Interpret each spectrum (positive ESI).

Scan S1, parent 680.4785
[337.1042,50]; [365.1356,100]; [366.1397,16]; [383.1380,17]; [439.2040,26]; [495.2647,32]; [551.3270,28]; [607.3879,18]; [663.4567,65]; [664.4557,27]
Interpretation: Tentative composition C42H67NO4P+. Retention 619 s.

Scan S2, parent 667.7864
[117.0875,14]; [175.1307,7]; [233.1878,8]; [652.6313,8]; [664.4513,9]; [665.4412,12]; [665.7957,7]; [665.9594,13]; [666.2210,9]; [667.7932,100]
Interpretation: Likely inorganic or metal-containing ion. This scan alone may not settle the call. Estimated probability 0.70. Retention 594 s.

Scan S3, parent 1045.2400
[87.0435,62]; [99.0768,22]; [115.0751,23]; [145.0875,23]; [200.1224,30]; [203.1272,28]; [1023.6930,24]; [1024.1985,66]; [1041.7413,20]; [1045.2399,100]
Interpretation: Small ions: 87.0435 C4H7O2+. Formula: undetermined. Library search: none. Retention 631 s.

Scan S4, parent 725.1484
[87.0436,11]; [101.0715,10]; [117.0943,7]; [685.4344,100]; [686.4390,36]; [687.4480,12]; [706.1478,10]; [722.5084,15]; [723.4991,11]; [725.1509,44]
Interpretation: Small ions: 101.0715 C4H9N2O+, 87.0436 C4H7O2+. Formula: undetermined. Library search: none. Retention 638 s.

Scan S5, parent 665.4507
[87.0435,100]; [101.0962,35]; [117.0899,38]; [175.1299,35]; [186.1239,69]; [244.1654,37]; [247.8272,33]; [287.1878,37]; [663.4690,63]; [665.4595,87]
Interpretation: Small ions: 101.0962 C6H13O+, 87.0435 C4H7O2+. Formula: undetermined. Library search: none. Retention 604 s.

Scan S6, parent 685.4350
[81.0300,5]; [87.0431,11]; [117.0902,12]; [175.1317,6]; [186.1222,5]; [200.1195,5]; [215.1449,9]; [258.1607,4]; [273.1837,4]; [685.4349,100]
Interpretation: Tentative composition C42H63NaO4P+. This ion alone may not settle the call. Retention 615 s.

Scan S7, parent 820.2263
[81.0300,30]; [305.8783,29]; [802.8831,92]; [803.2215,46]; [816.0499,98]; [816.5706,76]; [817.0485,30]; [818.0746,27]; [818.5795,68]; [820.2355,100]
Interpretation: Formula: undetermined. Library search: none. Retention 639 s.

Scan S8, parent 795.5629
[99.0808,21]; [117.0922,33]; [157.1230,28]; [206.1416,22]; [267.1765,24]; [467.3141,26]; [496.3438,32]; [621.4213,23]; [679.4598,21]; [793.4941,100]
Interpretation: Small ions: 157.1230 C9H17O2+, 99.0808 C6H11O+. Formula: undetermined. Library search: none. Retention 624 s.

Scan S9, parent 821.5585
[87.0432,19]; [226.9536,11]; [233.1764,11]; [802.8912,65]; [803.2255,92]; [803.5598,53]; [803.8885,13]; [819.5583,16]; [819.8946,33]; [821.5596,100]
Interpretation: Small ions: 87.0432 C4H7O2+. Formula: undetermined. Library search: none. Retention 632 s.

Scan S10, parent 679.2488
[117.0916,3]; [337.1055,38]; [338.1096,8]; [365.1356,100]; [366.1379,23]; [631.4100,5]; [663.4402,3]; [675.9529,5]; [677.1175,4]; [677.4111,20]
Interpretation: Tentative composition C35H35N8O5S+. This scan alone may not settle the call. Estimated probability 0.51. Retention 611 s.
Structure candidates for C35H34N8O5S [M+H]+, most likely first: [C-]#[N+]C(=Cc1cc2c(s1)-c1ccc(N(C)CCOC(=O)NCc3ccc(COc4nc(N)nc5nc[nH]c45)cc3)cc1C2(C)C)C(=O)OC: 12%; COC(=O)C(C#N)=Cc1cc2c(s1)-c1ccc(N(C)CCOC(=O)NCc3ccc(COc4nc(N)nc5nc[nH]c45)cc3)cc1C2(C)C: 6%; none of these: 82%

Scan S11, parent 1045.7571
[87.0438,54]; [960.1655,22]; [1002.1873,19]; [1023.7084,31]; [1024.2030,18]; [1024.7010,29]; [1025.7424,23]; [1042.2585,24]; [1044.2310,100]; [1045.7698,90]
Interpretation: Small ions: 87.0438 C4H7O2+. Formula: undetermined. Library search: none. Retention 633 s.

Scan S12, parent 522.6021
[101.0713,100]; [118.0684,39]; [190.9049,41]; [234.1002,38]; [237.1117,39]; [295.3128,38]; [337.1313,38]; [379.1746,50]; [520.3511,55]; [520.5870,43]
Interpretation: Small ions: 101.0713 C4H9N2O+. Formula: undetermined. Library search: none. Retention 625 s.

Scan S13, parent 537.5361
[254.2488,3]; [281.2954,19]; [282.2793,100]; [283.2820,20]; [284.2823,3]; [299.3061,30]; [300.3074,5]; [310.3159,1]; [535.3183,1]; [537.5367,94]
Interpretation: [M+H]+ of C34H68N2O2; a weak lead is N-[2-(hexadecanoylamino)ethyl]hexadecanamide, CCCCCCCCCCCCCCCC(=O)NCCNC(=O)CCCCCCCCCCCCCCC or something close to it. Class: Fatty Acyls. Estimated probability 0.68. Retention 627 s.
Structure candidates for C34H68N2O2 [M+H]+, most likely first: N-[2-(hexadecanoylamino)ethyl]hexadecanamide, CCCCCCCCCCCCCCCC(=O)NCCNC(=O)CCCCCCCCCCCCCCC: 68%; none of these: 32%
Peaks: 281.2954: C18H37N2+; 282.2793: C18H36NO+; 299.3061: C18H39N2O+; 537.5367: C34H69N2O2+ (precursor)

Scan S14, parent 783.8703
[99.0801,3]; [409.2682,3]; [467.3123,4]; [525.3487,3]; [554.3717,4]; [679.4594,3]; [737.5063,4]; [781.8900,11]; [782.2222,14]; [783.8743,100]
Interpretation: Formula: undetermined. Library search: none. Retention 603 s.

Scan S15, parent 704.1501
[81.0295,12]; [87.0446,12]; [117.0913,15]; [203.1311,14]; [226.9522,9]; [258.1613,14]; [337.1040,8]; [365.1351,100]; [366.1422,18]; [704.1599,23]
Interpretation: Small ions: 117.0913 C6H13O2+, 87.0446 C4H7O2+. Formula: undetermined. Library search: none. Retention 626 s.

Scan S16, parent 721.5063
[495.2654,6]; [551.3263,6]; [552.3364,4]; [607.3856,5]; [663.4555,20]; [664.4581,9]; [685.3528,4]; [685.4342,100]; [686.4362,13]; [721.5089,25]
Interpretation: Tentative composition C44H70N2O4P+. This ion alone may not settle the call. Much of the strong signal is not assigned to this ion. Retention 618 s.

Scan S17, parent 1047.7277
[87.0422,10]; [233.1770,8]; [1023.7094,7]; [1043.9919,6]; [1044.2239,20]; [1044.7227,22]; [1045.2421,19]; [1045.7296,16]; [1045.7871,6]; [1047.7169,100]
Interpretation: Formula: undetermined. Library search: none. Retention 634 s.

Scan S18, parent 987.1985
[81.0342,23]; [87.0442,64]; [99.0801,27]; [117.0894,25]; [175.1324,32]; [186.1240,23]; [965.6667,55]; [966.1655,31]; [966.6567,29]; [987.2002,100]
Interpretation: Small ions: 87.0442 C4H7O2+, 81.0342 C5H5O+. Formula: undetermined. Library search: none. Retention 600 s.

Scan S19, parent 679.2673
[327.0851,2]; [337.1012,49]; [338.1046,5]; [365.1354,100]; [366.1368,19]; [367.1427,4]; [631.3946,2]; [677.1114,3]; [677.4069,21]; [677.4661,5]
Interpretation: Ranked ion formulas (unconfirmed): C27H43N4O16+ (score 0.21, explains 62%). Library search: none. Retention 609 s.

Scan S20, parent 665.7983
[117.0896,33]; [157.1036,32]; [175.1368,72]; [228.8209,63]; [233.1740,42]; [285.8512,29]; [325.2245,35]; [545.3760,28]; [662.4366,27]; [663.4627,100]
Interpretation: Likely inorganic or metal-containing ion. This scan alone may not settle the call. Estimated probability 0.74. Retention 595 s.

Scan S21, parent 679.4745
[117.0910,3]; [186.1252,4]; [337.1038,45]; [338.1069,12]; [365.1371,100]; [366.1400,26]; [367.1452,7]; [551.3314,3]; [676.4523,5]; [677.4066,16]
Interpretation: Ranked ion formulas (unconfirmed): C37H68NaO9+ (score 0.11, explains 69%). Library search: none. Retention 612 s.

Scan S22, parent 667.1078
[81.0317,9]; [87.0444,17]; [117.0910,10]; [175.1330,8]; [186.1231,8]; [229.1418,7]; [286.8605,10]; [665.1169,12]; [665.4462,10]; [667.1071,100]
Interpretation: Likely inorganic or metal-containing ion. This scan alone may not settle the call. Estimated probability 0.77. Retention 604 s.

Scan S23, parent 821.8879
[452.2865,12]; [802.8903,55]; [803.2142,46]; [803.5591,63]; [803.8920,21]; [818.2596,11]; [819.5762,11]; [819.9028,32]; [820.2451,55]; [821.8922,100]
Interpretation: Formula: undetermined. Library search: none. Retention 633 s.

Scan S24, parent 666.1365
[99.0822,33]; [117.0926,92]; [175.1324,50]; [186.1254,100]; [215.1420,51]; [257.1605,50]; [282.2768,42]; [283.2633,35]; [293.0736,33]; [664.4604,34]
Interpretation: Likely inorganic or metal-containing ion. This scan alone may not settle the call. Estimated probability 0.75. Retention 596 s.

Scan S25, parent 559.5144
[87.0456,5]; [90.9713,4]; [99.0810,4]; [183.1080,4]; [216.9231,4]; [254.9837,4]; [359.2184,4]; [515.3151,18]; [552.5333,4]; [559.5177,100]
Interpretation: Composition C34H68N2NaO2+; not identified further. This ion alone may not settle the call. Retention 624 s.

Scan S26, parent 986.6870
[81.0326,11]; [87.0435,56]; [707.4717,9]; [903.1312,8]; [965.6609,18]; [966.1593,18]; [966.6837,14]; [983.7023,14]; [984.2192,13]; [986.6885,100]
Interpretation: Mass differences fit HF to 966.6837. Small ions: 87.0435 C4H7O2+. Formula: undetermined. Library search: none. Retention 602 s.

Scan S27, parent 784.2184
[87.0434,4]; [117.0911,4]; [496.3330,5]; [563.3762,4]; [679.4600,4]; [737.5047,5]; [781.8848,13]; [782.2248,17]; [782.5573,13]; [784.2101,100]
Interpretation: Small ions: 117.0911 C6H13O2+, 87.0434 C4H7O2+. Formula: undetermined. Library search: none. Retention 605 s.

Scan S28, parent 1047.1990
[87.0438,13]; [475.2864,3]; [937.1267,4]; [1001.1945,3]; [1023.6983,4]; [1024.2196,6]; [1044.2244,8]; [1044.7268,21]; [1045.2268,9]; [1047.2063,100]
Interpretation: Mass differences fit CH2O2 to 1001.1945. Small ions: 87.0438 C4H7O2+. Formula: undetermined. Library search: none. Retention 629 s.

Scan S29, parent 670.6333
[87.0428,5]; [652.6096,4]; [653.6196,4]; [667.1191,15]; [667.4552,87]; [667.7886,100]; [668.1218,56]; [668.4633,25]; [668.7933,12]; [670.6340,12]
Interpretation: Tentative composition C41H84NO5+. Much of the strong signal is not assigned to this ion. Retention 596 s.

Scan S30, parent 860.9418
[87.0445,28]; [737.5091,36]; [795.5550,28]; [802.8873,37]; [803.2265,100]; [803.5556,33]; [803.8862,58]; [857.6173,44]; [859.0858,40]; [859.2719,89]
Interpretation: Small ions: 87.0445 C4H7O2+. Formula: undetermined. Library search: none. Retention 644 s.

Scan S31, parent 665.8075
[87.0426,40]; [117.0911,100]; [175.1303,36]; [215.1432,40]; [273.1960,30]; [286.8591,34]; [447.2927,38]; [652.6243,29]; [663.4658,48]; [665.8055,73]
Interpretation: Likely inorganic or metal-containing ion. This scan alone may not settle the call. Estimated probability 0.69. Retention 597 s.

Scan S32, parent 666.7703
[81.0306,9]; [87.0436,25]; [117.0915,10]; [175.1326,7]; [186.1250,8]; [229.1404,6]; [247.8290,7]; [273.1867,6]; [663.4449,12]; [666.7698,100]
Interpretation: Likely inorganic or metal-containing ion. This scan alone may not settle the call. Estimated probability 0.67. Retention 605 s.

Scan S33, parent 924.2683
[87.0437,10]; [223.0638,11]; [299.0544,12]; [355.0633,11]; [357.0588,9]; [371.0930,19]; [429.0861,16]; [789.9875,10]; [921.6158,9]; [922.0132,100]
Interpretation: Likely siloxane background ion. This scan alone may not settle the call. Estimated probability 0.93. Retention 594 s.

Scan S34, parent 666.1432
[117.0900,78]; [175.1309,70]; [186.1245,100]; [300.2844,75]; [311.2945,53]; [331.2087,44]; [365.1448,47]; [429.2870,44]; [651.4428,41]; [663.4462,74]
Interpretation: Likely inorganic or metal-containing ion. This scan alone may not settle the call. Estimated probability 0.78. Retention 595 s.

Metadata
Mass spectrometer: maXis
Study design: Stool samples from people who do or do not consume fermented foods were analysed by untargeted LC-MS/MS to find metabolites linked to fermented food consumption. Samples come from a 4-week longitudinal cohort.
Run type: blank
Title: Danone fermentation study
